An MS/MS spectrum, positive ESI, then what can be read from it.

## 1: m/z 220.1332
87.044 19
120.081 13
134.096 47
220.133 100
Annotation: Ion C13H18NO2+, likely [M+H]+ of C13H17NO2; structure open. (p = 0.86). RT 66 s.
Assigned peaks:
220.133 precursor
134.096 C9H12N+
120.081 C8H10N+
87.044 C4H7O2+

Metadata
Source given for the study: environmental samples
Acquired on: Q Exactive
Method: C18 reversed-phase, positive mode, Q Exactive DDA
Dataset: Earth Microbiome Project - EMP500 - Metabolomics v2 - Q-Exactive
Tags: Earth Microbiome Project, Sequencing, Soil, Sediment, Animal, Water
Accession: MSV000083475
